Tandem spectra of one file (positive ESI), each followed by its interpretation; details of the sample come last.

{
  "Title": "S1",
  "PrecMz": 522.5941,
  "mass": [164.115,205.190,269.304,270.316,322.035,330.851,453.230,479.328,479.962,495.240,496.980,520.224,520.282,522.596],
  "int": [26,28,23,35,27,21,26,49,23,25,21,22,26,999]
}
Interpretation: Tentative composition C36H76N+. A better scan would help confirm this. It comes off at 10.1 min.

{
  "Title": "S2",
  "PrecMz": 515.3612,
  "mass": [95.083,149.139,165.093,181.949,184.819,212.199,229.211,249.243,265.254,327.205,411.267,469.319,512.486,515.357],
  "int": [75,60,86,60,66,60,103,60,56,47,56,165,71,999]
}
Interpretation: Precursor loses C2H6O to 469.319. By mass alone: 149.139 C5H17N4O+. Formula: undetermined. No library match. It comes off at 10.2 min.

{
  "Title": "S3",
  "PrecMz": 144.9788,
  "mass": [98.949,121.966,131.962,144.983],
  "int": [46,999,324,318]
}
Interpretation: Reads as inorganic or metal-containing ion. A better scan would help confirm this. Estimated probability 0.71. It comes off at 10.2 min.

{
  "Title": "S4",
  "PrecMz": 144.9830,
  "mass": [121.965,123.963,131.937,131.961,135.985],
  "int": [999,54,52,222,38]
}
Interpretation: Tentative composition C5H2N2NaS+. A better scan would help confirm this. Much of the strong signal is not assigned to this ion. It comes off at 10.2 min.

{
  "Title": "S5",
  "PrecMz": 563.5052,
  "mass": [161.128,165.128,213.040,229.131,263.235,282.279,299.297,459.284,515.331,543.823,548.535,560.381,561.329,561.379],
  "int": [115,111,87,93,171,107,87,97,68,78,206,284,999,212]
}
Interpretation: Tentative composition C36H67O4+. A better scan would help confirm this. Much of the strong signal is not assigned to this ion. It comes off at 10.3 min.

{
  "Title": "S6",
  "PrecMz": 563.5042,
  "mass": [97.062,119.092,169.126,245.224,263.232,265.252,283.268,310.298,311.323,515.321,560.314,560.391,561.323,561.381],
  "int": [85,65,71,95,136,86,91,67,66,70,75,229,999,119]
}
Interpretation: Tentative composition C36H67O4+. Much of the strong signal is not assigned to this ion. It comes off at 10.3 min.

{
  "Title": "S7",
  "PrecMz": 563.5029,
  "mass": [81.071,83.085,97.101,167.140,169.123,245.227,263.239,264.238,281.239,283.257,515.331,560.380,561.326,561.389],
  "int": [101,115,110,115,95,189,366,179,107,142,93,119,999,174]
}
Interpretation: Tentative composition C36H67O4+. Much of the strong signal is not assigned to this ion. It comes off at 10.3 min.

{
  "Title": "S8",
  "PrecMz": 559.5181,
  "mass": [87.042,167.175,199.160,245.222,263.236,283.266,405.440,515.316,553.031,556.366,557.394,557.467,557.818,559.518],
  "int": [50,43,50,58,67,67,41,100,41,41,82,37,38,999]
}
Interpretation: Tentative composition C34H68N2NaO2+. Another ion of the same compound would help confirm this. It comes off at 10.4 min.

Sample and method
Species: Homo sapiens
Mass spectrometer: maXis
Study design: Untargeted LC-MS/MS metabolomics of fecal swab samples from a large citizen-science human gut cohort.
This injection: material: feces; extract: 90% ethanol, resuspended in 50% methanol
Study: AmericanGut3K dataset
Keywords: Fecal
